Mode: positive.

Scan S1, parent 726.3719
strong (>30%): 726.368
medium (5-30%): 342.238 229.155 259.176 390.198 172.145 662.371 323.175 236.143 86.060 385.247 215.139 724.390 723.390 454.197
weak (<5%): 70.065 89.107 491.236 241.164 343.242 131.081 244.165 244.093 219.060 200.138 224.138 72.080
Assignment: By mass alone: 131.081 C5H11N2O2+, 89.107 C4H13N2+, 86.060 C4H8NO+, 72.080 C4H10N+, 70.065 C4H8N+. Often a marker: 70.065 (proline immonium); isomers are possible. Formula: undetermined. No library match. Elutes at 164 s.

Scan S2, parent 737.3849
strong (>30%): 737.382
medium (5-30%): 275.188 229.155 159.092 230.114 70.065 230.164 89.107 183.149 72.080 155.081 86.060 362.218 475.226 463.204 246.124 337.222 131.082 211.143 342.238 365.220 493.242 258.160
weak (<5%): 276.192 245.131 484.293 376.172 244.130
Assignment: By mass alone: 159.092 C10H11N2+, 155.081 C7H11N2O2+, 131.082 C5H11N2O2+, 89.107 C4H13N2+, 86.060 C4H8NO+, 72.080 C4H10N+, 70.065 C4H8N+. Often a marker: 159.092 (tryptophan immonium), 70.065 (proline immonium); isomers are possible. Formula: undetermined. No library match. Elutes at 217 s.

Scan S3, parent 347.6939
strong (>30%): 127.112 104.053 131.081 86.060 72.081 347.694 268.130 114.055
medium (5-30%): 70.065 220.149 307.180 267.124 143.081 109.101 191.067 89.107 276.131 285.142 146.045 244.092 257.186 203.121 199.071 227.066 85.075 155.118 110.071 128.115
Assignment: By mass alone: 143.081 C6H11N2O2+, 131.081 C5H11N2O2+, 127.112 C8H15O+, 114.055 C5H8NO2+, 110.071 C5H8N3+, 109.101 C8H13+, 89.107 C4H13N2+, 86.060 C4H8NO+, 85.075 C4H9N2+, 72.081 C4H10N+, 70.065 C4H8N+. Often a marker: 70.065 (proline immonium); isomers are possible. Formula: undetermined. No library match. Elutes at 278 s.

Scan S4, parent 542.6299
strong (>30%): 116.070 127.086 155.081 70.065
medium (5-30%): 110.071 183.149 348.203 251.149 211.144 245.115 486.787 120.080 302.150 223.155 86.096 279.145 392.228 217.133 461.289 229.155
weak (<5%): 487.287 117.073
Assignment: By mass alone: 155.081 C7H11N2O2+, 127.086 C6H11N2O+, 116.070 C5H10NO2+, 110.071 C5H8N3+, 86.096 C5H12N+, 70.065 C4H8N+. Often a marker: 110.071 (histidine immonium), 70.065 (proline immonium); isomers are possible. Formula: undetermined. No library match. Elutes at 393 s.

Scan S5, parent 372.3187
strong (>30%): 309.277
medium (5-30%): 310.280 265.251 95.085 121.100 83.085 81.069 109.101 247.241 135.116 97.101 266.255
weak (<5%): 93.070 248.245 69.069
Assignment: Tentatively 2-(2-hydroxyethoxy)ethyl (Z)-octadec-9-enoate, CCCCCCCCC=CCCCCCCCC(=O)OCCOCCO or a related isomer (C22H42O4, [M+H]+). Class: Fatty Acyls. What was isolated is the M+1 isotope of that ion. Estimated probability 0.51. Elutes at 944 s.

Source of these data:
Organism: Burkholderia
Instrument: impact
Time: 24 h
Strain: Burkholderia thailandensis E264
Extract: solid-phase extraction
Medium: LB
Study: Burkholderia trimethoprim LB
Tags: Burkholderia, Trimethoprim
